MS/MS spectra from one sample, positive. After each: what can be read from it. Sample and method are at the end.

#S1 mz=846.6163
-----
97.1080:10
161.8906:12
183.1282:13
184.0724:100 C5H15NO4P+
184.1273:11
185.0800:20 C9H13O4+
206.0501:10
300.7951:12
339.2925:11 C24H37N+•
366.3715:10 C24H48NO+
463.8059:10
502.3238:11
503.0458:10
594.8120:10
657.5776:13 C43H77O4+ (loss of C3H12NO6P)
661.6144:38 C43H81O4+ (loss of C3H8NO6P)
662.6218:11 C39H85NO4P+ (loss of C7H4O6)
767.7729:10
-----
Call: Ion formula probably C46H89NO10P+. Estimated probability 0.58. Retention time: 545 s.

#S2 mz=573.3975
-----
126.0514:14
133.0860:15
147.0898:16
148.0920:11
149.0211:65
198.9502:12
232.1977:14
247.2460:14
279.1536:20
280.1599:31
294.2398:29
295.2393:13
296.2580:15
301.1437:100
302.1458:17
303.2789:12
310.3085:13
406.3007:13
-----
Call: Ion formula probably C31H57O9+. This ion alone may not settle the call. Much of the strong signal is not assigned to this ion. Retention time: 444 s.

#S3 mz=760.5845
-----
66.8997:9
86.0913:6
98.9145:7
104.1054:10
136.0718:7
146.9812:7
150.9797:9 C3H4O5P+
184.0724:100 C5H15NO4P+
200.9542:11
240.1060:7
243.1248:7
367.2390:8 C21H36O3P+
376.8782:7
452.7880:7
455.8004:7
485.1331:7
490.2429:7
555.9465:8
-----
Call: Likely the lipid PC 34:1 (C42H82NO8P, [M+H]+). Estimated probability 0.75. Retention time: 452 s.

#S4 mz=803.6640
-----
104.1057:10
124.0872:11
133.0836:8
146.9830:9
163.1528:8
184.0731:100 C5H15NO4P+
192.0082:8
247.1170:7
265.2478:9
268.2737:8
284.8168:8
329.1994:8
457.3094:9
524.3785:7
605.5405:7 C34H74N2O4P+ (loss of C11H18O3)
661.6177:17
689.6389:9
800.6373:9
-----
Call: Tentatively the lipid SM 40:1;O3 (C45H91N2O7P, [M+H]+). Estimated probability 0.58. Retention time: 603 s.

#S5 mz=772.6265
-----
84.0817:10
86.0950:10
137.1360:14
146.9813:11
184.0725:100 C5H15NO4P+
184.1036:9
185.0802:10 C9H13O4+
272.9788:13
316.7707:10
336.0324:9
366.9345:9
480.3553:9
519.2599:10
586.4395:10
600.5070:10
611.6695:10
612.5990:11
675.6371:10
-----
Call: Tentatively the lipid PC O-36:2 (C44H86NO7P, [M+H]+). Estimated probability 0.58. Retention time: 479 s.

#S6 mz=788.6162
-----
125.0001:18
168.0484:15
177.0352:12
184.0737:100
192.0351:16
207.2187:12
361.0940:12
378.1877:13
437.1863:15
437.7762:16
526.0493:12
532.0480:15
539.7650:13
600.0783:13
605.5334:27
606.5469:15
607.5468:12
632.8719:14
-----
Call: Ion C44H87NO8P+, likely [M+H]+ of C44H86NO8P; structure open. Retention time: 376 s.

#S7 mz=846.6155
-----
149.0758:13
184.0739:100 C5H15NO4P+
185.0739:12
185.7925:11
186.1232:11
226.0356:11 C9H8NO6+
247.2272:11 C14H31O3+
252.1556:15
291.2245:12
292.1086:12 C15H19NO3P+
315.1560:12 C12H28O7P+
419.9810:11
460.5023:12
479.2973:12
661.6135:23 C43H81O4+ (loss of C3H8NO6P)
662.6176:13 C39H85NO4P+ (loss of C7H4O6)
785.5790:15
844.6697:12
-----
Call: Tentatively the lipid PS 40:1 (C46H88NO10P, [M+H]+). This scan alone may not settle the call. Estimated probability 0.57. Retention time: 494 s.

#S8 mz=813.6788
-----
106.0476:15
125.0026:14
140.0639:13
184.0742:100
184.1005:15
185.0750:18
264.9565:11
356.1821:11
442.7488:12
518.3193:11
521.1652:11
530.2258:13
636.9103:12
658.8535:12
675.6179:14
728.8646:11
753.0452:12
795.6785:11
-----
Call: Tentatively the lipid SM 42:2;O2 (C47H93N2O6P, [M+H]+). Retention time: 404 s.

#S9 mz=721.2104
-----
98.0619:14
155.0783:24 C5H12N2NaO2+
182.0245:40
195.1081:14 C5H15N4O4+
196.0357:56
196.0828:14
197.0459:14
213.0646:19
214.0470:15
226.1116:16
227.1204:14 C11H19N2OS+
267.0408:23
311.0892:14
372.0988:100
373.1019:26
380.2241:17
380.7282:13
536.4961:15
-----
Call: Ion formula probably C32H38N6NaO8S2+. This ion alone may not settle the call. Estimated probability 0.79. Retention time: 187 s.

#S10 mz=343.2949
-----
85.0944:8
94.0682:6
95.0853:10 C7H11+
109.0944:7
123.1246:8
136.0856:7
136.9682:4
155.1976:7
164.9165:5
175.0121:8
183.1712:21
203.0673:5
215.1010:8
222.9021:9
240.2327:100 C15H30NO+ (loss of C4H9NO2)
241.2354:23
314.1364:7
324.2256:6
-----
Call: Ion formula probably C19H39N2O3+. This scan alone may not settle the call. Estimated probability 0.84. Retention time: 325 s.

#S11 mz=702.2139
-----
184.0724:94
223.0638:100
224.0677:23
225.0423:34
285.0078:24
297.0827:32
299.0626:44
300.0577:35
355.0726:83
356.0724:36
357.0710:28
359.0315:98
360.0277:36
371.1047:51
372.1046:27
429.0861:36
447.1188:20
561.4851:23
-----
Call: Reads as siloxane background ion. Estimated probability 0.95. Retention time: 605 s.

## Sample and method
Sample origin: Homo sapiens
MS platform: maXis
Sample metadata: clinical group: non-cystic fibrosis; material: sputum; time: day -230; method: maXis
Study: Rapid Response non-CF1
Accession: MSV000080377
